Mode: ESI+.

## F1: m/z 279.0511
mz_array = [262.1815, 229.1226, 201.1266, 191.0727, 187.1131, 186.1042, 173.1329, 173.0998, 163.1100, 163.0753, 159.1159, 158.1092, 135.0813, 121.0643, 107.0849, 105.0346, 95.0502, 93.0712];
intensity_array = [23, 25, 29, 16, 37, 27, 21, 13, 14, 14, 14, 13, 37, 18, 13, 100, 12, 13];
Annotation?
Ion formula probably C13H11O7+. Much of the strong signal is not assigned to this ion. Elutes at 4.1 min.

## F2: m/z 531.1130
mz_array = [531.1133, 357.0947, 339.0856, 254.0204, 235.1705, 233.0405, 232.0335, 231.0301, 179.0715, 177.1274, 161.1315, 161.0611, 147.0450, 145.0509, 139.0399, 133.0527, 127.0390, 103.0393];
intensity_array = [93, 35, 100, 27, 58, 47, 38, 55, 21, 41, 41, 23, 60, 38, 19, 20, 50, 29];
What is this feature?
Ion formula probably C23H24NaO13+. Estimated probability 0.56. Elutes at 4.2 min.
Peak formulas, by exact mass: 531.1133: C23H24NaO13+ precursor; 357.0947: C17H18NaO7+ (loss of C6H6O6); 231.0301: C12H7O5+; 179.0715: C10H11O3+; 177.1274: C12H17O+; 161.0611: C10H9O2+; 147.0450: C9H7O2+; 145.0509: C6H9O4+; 139.0399: C7H7O3+; 127.0390: C6H7O3+; 103.0393: C4H7O3+

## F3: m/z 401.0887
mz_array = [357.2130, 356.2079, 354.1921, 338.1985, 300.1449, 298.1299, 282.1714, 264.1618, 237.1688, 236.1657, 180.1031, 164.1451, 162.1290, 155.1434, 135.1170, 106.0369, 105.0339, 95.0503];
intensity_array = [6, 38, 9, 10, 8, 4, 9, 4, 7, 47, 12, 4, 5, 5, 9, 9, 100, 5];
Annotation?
Low-mass fragments fit 162.1290 C11H16N+, 135.1170 C10H15+, 95.0503 C6H7O+. No formula scored well. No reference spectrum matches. Elutes at 4.1 min.

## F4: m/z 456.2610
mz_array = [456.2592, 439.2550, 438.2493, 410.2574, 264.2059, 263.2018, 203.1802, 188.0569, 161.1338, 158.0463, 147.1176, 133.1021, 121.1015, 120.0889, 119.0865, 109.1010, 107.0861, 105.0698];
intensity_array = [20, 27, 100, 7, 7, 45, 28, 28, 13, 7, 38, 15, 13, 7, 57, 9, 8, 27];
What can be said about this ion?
Ion formula probably C23H38NO8+. Estimated probability 0.57. Elutes at 4.4 min.
Peak formulas, by exact mass: 456.2592: C23H38NO8+ precursor; 438.2493: C23H36NO7+ (loss of H2O); 410.2574: C22H36NO6+ (loss of CH2O2); 263.2018: C17H27O2+ (loss of C6H11NO6); 203.1802: C15H23+; 188.0569: C7H10NO5+; 161.1338: C12H17+; 158.0463: C6H8NO4+; 147.1176: C11H15+; 133.1021: C10H13+; 121.1015: C9H13+; 119.0865: C9H11+; 109.1010: C8H13+; 107.0861: C8H11+; 105.0698: C8H9+

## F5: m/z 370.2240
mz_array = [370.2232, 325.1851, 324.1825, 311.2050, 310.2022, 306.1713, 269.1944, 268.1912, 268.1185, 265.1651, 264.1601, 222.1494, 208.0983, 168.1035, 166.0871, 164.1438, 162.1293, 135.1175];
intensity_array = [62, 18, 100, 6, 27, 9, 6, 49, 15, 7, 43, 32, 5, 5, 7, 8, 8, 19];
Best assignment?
Ion formula probably C19H32NO6+. Estimated probability 0.53. Elutes at 4.0 min.
Peak formulas, by exact mass: 370.2232: C19H32NO6+ precursor; 324.1825: C17H26NO5+ (loss of C2H6O); 310.2022: C17H28NO4+ (loss of C2H4O2); 306.1713: C17H24NO4+ (loss of C2H8O2); 268.1912: C15H26NO3+ (loss of C4H6O3); 268.1185: C13H18NO5+ (loss of C6H14O); 264.1601: C15H22NO3+ (loss of C4H10O3); 222.1494: C13H20NO2+ (loss of C6H12O4); 208.0983: C11H14NO3+ (loss of C8H18O3); 168.1035: C9H14NO2+; 166.0871: C9H12NO2+; 164.1438: C11H18N+; 162.1293: C11H16N+; 135.1175: C10H15+

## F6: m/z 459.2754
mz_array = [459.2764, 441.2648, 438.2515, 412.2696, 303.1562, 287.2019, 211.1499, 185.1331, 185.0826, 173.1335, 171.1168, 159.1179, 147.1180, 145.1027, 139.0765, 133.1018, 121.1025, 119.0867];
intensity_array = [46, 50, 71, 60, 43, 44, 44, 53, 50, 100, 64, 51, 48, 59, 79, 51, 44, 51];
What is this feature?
Ion formula probably C27H39O6+. Estimated probability 0.83. Elutes at 4.4 min.
Peak formulas, by exact mass: 459.2764: C27H39O6+ precursor; 441.2648: C27H37O5+ (loss of H2O); 287.2019: C19H27O2+ (loss of C8H12O4); 211.1499: C16H19+; 185.1331: C14H17+; 185.0826: C9H13O4+; 173.1335: C13H17+; 171.1168: C13H15+; 159.1179: C12H15+; 147.1180: C11H15+; 145.1027: C11H13+; 139.0765: C8H11O2+; 133.1018: C10H13+; 121.1025: C9H13+; 119.0867: C9H11+

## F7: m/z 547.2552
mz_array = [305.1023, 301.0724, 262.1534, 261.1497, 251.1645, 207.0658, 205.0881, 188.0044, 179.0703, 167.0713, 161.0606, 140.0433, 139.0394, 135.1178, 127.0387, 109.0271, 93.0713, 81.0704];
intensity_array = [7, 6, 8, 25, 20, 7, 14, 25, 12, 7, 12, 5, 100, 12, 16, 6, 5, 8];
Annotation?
Ion formula probably C29H39O10+. Estimated probability 0.79. Elutes at 4.2 min.
Peak formulas, by exact mass: 305.1023: C16H17O6+; 301.0724: C16H13O6+; 261.1497: C16H21O3+; 251.1645: C15H23O3+; 207.0658: C11H11O4+; 205.0881: C12H13O3+; 179.0703: C10H11O3+; 167.0713: C9H11O3+; 161.0606: C10H9O2+; 139.0394: C7H7O3+; 135.1178: C10H15+; 127.0387: C6H7O3+; 93.0713: C7H9+; 81.0704: C6H9+

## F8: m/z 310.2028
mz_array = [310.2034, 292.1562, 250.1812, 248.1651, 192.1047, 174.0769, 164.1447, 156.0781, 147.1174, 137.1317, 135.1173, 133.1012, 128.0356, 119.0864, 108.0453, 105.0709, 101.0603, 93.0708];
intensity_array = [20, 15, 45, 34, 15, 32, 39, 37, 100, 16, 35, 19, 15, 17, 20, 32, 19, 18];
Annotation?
Ion C17H28NO4+, likely [M+H]+ of C17H27NO4; structure open. Estimated probability 0.70. Elutes at 4.1 min.
Structure candidates for C17H27NO4 [M+H]+, most likely first: 0.40 CC(C)(C)OC(=O)NC(C(=O)O)C12CC3CC(CC(C3)C1)C2; 0.05 CC(C)(C)OC(=O)NC(C(=O)O)C1(C)C=C2CCCC(C2)C1; 0.55 something else
Peak formulas, by exact mass: 310.2034: C17H28NO4+ precursor; 250.1812: C15H24NO2+ (loss of C2H4O2); 248.1651: C15H22NO2+ (loss of C2H6O2); 174.0769: C7H12NO4+ (loss of C10H16); 164.1447: C11H18N+ (loss of C6H10O4); 147.1174: C11H15+ (loss of C6H13NO4); 135.1173: C10H15+ (loss of C7H13NO4); 133.1012: C10H13+ (loss of C7H15NO4); 128.0356: C5H6NO3+ (loss of C12H22O); 119.0864: C9H11+ (loss of C8H17NO4); 108.0453: C6H6NO+; 105.0709: C8H9+; 101.0603: C5H9O2+; 93.0708: C7H9+

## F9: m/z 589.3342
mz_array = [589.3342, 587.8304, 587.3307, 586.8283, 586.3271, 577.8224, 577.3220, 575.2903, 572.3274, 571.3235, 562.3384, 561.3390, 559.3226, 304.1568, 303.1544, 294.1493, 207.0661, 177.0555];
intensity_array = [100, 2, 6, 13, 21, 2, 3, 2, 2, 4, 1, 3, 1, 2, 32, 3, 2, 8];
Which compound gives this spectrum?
Ion formula probably C27H46N6NaO7+. Estimated probability 0.57. Elutes at 4.3 min.
Peak formulas, by exact mass: 571.3235: C27H44N6NaO6+ (loss of H2O); 561.3390: C26H46N6NaO6+ (loss of CO); 177.0555: C10H9O3+

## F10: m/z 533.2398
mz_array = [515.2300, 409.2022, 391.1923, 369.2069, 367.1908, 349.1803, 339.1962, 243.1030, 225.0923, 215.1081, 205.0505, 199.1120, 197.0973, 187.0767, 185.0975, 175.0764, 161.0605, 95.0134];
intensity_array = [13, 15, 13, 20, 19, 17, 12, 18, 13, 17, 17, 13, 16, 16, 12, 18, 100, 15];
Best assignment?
[M+H]+ of C28H36O10; a weak lead is Nomilinic acid, CC(=O)OC(CC(=O)O)C1(C)C(C(C)(C)O)CC(=O)C2(C)C1CCC1(C)C(c3ccoc3)OC(=O)C3OC312 or something close to it. Estimated probability 0.51. Elutes at 3.9 min.
Structure candidates for C28H36O10 [M+H]+, most likely first: 0.36 Nomilinic acid, CC(=O)OC(CC(=O)O)C1(C)C(C(C)(C)O)CC(=O)C2(C)C1CCC1(C)C(c3ccoc3)OC(=O)C3OC312; 0.06 CC(=O)OC(C)(C)C1C(=O)CC2(C)C(CCC3(C)C(c4ccoc4)OC(=O)C4OC432)C1(C)C(O)CC(=O)O; 0.05 CC(=O)OC1CC2C(C)(C)OC(=O)CC(O)C2(C)C2C(O)CC3(C)C(c4ccoc4)OC(=O)C4OC43C12C; 0.53 something else
Peak formulas, by exact mass: 515.2300: C28H35O9+ (loss of H2O); 409.2022: C25H29O5+ (loss of C3H8O5); 391.1923: C25H27O4+ (loss of C3H10O6); 369.2069: C23H29O4+ (loss of C5H8O6); 367.1908: C23H27O4+ (loss of C5H10O6); 349.1803: C23H25O3+ (loss of C5H12O7); 339.1962: C22H27O3+ (loss of C6H10O7); 243.1030: C15H15O3+; 225.0923: C15H13O2+; 215.1081: C14H15O2+; 205.0505: C11H9O4+; 199.1120: C14H15O+; 197.0973: C14H13O+; 187.0767: C12H11O2+; 185.0975: C13H13O+; 175.0764: C11H11O2+; 161.0605: C10H9O2+; 95.0134: C5H3O2+

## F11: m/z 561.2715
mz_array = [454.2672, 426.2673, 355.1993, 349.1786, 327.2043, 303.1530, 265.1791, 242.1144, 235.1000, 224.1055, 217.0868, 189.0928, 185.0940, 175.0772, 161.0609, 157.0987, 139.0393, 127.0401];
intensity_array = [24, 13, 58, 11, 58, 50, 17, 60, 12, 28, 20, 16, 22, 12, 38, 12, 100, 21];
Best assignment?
Ion formula probably C30H41O10+. Estimated probability 0.53. Elutes at 4.4 min.
Peak formulas, by exact mass: 355.1993: C15H31O9+; 327.2043: C14H31O8+; 265.1791: C16H25O3+; 242.1144: C12H18O5+•; 224.1055: C12H16O4+•; 217.0868: C13H13O3+; 189.0928: C12H13O2+; 175.0772: C11H11O2+; 161.0609: C10H9O2+; 139.0393: C7H7O3+; 127.0401: C6H7O3+

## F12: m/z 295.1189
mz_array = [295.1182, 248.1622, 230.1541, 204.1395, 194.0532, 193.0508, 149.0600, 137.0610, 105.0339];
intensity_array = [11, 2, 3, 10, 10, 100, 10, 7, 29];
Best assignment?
Ion C15H19O6+, likely [M+H]+ of C15H18O6; structure open. Class: Coumarins and derivatives. Estimated probability 0.88. Elutes at 4.1 min.
Peak formulas, by exact mass: 295.1182: C15H19O6+ precursor; 193.0508: C10H9O4+ (loss of C5H10O2); 149.0600: C9H9O2+ (loss of C6H10O4); 137.0610: C8H9O2+ (loss of C7H10O4); 105.0339: C7H5O+ (loss of C8H14O5)

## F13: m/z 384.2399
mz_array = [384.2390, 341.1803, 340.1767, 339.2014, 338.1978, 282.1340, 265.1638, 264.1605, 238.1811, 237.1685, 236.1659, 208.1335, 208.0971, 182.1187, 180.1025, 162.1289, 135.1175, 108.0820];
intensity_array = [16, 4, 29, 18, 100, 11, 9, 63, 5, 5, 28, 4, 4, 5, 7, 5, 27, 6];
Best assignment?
Ion formula probably C20H34NO6+. Estimated probability 0.54. Elutes at 4.2 min.
Peak formulas, by exact mass: 384.2390: C20H34NO6+ precursor; 340.1767: C17H26NO6+ (loss of C3H8); 338.1978: C18H28NO5+ (loss of C2H6O); 282.1340: C14H20NO5+ (loss of C6H14O); 264.1605: C15H22NO3+ (loss of C5H12O3); 238.1811: C14H24NO2+ (loss of C6H10O4); 236.1659: C14H22NO2+ (loss of C6H12O4); 208.0971: C11H14NO3+ (loss of C9H20O3); 182.1187: C10H16NO2+; 180.1025: C10H14NO2+; 162.1289: C11H16N+; 135.1175: C10H15+; 108.0820: C7H10N+

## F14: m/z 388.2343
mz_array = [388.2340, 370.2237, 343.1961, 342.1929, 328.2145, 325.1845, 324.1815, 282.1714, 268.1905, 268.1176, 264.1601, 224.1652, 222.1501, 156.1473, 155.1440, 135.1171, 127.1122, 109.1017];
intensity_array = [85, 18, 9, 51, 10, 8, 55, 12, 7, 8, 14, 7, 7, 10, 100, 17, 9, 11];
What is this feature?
Mass differences fit H2O to 370.2237, C2H6O to 342.1929. Formula candidates: C19H34NO7+ (79% of fragment height). If right, neutral C19H33NO7, [M+H]+. Under C19H34NO7+: assigned ions: 370.2237 C19H32NO6+, 342.1929 C17H28NO6+, 328.2145 C17H30NO5+, 324.1815 C17H26NO5+, 282.1714 C15H24NO4+, 268.1905 C15H26NO3+, 224.1652 C13H22NO2+, 222.1501 C13H20NO2+, 155.1440 C10H19O+, 135.1171 C10H15+, 127.1122 C8H15O+, 109.1017 C8H13+. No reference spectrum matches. Elutes at 3.9 min.

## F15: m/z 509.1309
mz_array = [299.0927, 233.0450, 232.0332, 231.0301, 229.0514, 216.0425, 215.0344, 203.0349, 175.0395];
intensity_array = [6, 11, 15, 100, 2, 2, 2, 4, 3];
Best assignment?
Ion C23H25O13+, likely [M+H]+ of C23H24O13; structure open. Class: Coumarins and derivatives. Estimated probability 0.80. Elutes at 4.2 min.
Peak formulas, by exact mass: 299.0927: C17H15O5+; 233.0450: C12H9O5+; 231.0301: C12H7O5+

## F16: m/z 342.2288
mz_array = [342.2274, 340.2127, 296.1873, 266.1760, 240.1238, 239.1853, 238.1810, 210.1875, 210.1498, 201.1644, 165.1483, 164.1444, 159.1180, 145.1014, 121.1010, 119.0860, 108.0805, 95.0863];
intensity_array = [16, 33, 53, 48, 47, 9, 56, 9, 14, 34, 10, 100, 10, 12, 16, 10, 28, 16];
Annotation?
Ion C18H32NO5+, likely [M+H]+ of C18H31NO5; structure open. Estimated probability 0.84. Elutes at 4.1 min.
Peak formulas, by exact mass: 342.2274: C18H32NO5+ precursor; 296.1873: C16H26NO4+ (loss of C2H6O); 266.1760: C15H24NO3+ (loss of C3H8O2); 240.1238: C12H18NO4+ (loss of C6H14O); 238.1810: C14H24NO2+ (loss of C4H8O3); 210.1875: C13H24NO+ (loss of C5H8O4); 210.1498: C12H20NO2+ (loss of C6H12O3); 201.1644: C15H21+ (loss of C3H11NO5); 164.1444: C11H18N+ (loss of C7H14O5); 159.1180: C12H15+ (loss of C6H17NO5); 145.1014: C11H13+ (loss of C7H19NO5); 121.1010: C9H13+; 119.0860: C9H11+; 108.0805: C7H10N+; 95.0863: C7H11+

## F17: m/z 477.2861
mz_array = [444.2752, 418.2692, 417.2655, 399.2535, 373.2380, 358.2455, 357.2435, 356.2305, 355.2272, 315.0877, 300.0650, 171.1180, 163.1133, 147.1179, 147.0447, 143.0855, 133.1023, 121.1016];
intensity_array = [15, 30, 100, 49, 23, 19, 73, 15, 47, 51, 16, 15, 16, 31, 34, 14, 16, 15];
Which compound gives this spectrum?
Ion formula probably C27H41O7+. Estimated probability 0.53. Elutes at 4.4 min.
Structure candidates for C27H40O7 [M+H]+, most likely first: 0.15 CC(=O)OC1CC2(C)C(CCC2C2(C)OCCO2)C2CC3OC34CC3(CCC4(C)C12)OCCO3; 0.07 CC(=O)OCC(OC(C)=O)C1(O)CCC2C3CC=C4CC(OC(C)=O)CCC4(C)C3CCC21C; 0.78 something else
Peak formulas, by exact mass: 417.2655: C25H37O5+ (loss of C2H4O2); 399.2535: C25H35O4+ (loss of C2H6O3); 373.2380: C23H33O4+ (loss of C4H8O3); 357.2435: C23H33O3+ (loss of C4H8O4); 355.2272: C23H31O3+ (loss of C4H10O4); 171.1180: C13H15+; 163.1133: C11H15O+; 147.1179: C11H15+; 147.0447: C9H7O2+; 143.0855: C11H11+; 133.1023: C10H13+; 121.1016: C9H13+

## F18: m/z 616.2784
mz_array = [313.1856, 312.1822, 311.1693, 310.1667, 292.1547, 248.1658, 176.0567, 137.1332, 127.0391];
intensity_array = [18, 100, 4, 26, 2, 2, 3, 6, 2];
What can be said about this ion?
Low-mass fragments fit 137.1332 C10H17+. Formula candidates: C32H42NO11+ (100% of fragment height). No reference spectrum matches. Elutes at 4.0 min.

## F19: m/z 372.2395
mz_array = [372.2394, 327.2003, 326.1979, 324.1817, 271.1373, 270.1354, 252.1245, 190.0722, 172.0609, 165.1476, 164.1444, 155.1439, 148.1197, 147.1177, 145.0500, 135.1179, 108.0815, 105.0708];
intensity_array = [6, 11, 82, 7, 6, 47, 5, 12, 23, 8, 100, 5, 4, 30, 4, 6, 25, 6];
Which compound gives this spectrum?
Mass differences fit C2H6O to 326.1979. Formula candidates: C19H34NO6+ (80% of fragment height). Under C19H34NO6+: fragment formulas: 326.1979 C17H28NO5+, 324.1817 C17H26NO5+, 270.1354 C13H20NO5+, 190.0722 C7H12NO5+, 172.0609 C7H10NO4+, 164.1444 C11H18N+, 155.1439 C10H19O+, 147.1177 C11H15+, 145.0500 C6H9O4+, 135.1179 C10H15+, 105.0708 C8H9+. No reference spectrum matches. Elutes at 4.2 min.

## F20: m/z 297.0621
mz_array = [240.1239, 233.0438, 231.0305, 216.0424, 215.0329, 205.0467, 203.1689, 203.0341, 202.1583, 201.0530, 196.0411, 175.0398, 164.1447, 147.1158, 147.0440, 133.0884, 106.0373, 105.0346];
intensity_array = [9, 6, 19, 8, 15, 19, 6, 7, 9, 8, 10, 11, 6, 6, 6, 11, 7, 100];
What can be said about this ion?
Ion formula probably C13H13O8+. Estimated probability 0.55. Elutes at 4.2 min.
Peak formulas, by exact mass: 233.0438: C12H9O5+ (loss of CH2O2 + H2O); 231.0305: C12H7O5+ (loss of CH6O3); 203.0341: C11H7O4+ (loss of C2H6O4); 175.0398: C10H7O3+ (loss of C3H6O5); 147.0440: C9H7O2+ (loss of C4H6O6); 105.0346: C7H5O+ (loss of C6H8O7)

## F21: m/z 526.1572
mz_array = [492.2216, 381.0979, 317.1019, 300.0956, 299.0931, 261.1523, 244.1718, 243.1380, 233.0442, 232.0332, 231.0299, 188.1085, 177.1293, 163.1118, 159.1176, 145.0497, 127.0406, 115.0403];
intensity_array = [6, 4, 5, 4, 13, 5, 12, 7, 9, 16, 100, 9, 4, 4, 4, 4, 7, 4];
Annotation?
Ion formula probably C23H28NO13+. Class: Coumarins and derivatives. Estimated probability 0.80. Elutes at 4.2 min.
Peak formulas, by exact mass: 381.0979: C21H17O7+ (loss of C2H11NO6); 317.1019: C17H17O6+; 299.0931: C17H15O5+; 244.1718: C16H22NO+; 243.1380: C16H19O2+; 233.0442: C12H9O5+; 231.0299: C12H7O5+; 188.1085: C12H14NO+; 127.0406: C6H7O3+

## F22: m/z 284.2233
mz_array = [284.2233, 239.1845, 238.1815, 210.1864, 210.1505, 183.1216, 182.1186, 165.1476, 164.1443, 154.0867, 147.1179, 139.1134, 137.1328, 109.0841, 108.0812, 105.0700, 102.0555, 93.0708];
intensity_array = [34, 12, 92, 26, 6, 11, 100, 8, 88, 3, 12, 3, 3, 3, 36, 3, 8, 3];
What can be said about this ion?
Ion C16H30NO3+, likely [M+H]+ of C16H29NO3; structure open. Class: Carboxylic acids and derivatives. Estimated probability 0.78. Elutes at 4.1 min.
Peak formulas, by exact mass: 284.2233: C16H30NO3+ precursor; 238.1815: C14H24NO2+ (loss of C2H6O); 210.1864: C13H24NO+ (loss of C3H6O2); 210.1505: C12H20NO2+ (loss of C4H10O); 182.1186: C10H16NO2+ (loss of C6H14O); 164.1443: C11H18N+ (loss of C5H12O3); 147.1179: C11H15+ (loss of C5H15NO3); 108.0812: C7H10N+ (loss of C9H20O3); 102.0555: C4H8NO2+ (loss of C12H22O)

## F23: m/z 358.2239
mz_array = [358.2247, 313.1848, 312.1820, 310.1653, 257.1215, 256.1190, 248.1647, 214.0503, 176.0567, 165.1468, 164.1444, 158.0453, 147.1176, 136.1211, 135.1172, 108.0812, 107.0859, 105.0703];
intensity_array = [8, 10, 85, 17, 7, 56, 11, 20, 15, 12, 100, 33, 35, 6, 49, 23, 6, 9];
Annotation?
Mass differences fit C2H6O to 312.1820. Formula candidates: C18H32NO6+ (79% of fragment height). Under C18H32NO6+: fragment formulas: 312.1820 C16H26NO5+, 310.1653 C16H24NO5+, 256.1190 C12H18NO5+, 248.1647 C15H22NO2+, 176.0567 C6H10NO5+, 164.1444 C11H18N+, 158.0453 C6H8NO4+, 147.1176 C11H15+, 135.1172 C10H15+, 107.0859 C8H11+, 105.0703 C8H9+. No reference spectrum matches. Elutes at 3.9 min.

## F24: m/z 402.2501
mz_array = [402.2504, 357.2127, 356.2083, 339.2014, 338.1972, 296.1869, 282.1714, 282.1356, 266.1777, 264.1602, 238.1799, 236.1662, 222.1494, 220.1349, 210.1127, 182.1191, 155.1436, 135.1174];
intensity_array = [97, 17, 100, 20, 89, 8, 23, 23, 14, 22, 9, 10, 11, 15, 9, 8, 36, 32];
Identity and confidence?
Mass differences fit C2H6O to 356.2083. Low-mass fragments fit 135.1174 C10H15+. No formula scored well. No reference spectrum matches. Elutes at 4.1 min.

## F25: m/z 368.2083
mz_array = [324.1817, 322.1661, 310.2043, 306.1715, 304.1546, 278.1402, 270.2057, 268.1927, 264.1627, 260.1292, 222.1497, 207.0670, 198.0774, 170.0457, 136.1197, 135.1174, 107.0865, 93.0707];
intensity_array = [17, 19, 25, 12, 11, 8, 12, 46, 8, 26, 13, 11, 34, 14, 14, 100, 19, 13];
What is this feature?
Ion C19H30NO6+, likely [M+H]+ of C19H29NO6; structure open. Estimated probability 0.80. Elutes at 4.2 min.
Structure candidates for C19H29NO6 [M+H]+, most likely first: 0.39 CCOC(=O)CN1C(=O)CC(CC(O)C2CC(C)CC(C)C2=O)CC1=O; 0.05 CC(C)(C)OC(=O)NC(CC(=O)OC1C2CC3CC(C2)CC1C3)C(=O)O; 0.56 something else
Peak formulas, by exact mass: 324.1817: C17H26NO5+ (loss of C2H4O); 322.1661: C17H24NO5+ (loss of C2H6O); 310.2043: C17H28NO4+ (loss of C2H2O2); 306.1715: C17H24NO4+ (loss of C2H6O2); 304.1546: C17H22NO4+ (loss of C2H8O2); 278.1402: C15H20NO4+ (loss of C4H10O2); 270.2057: C15H28NO3+ (loss of C4H2O3); 268.1927: C15H26NO3+ (loss of C4H4O3); 222.1497: C13H20NO2+ (loss of C6H10O4); 207.0670: C11H11O4+ (loss of C8H19NO2); 198.0774: C9H12NO4+ (loss of C10H18O2); 170.0457: C7H8NO4+ (loss of C12H22O2); 135.1174: C10H15+; 107.0865: C8H11+; 93.0707: C7H9+

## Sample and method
Source given for the study: food metagenome
Acquired on: maXis
Preparation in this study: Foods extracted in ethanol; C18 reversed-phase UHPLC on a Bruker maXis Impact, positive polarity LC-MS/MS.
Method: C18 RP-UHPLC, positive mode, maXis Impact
Extract: ethanol
Dose: 1x dilution
Material: food
Project: FOOD Project - Plate 1
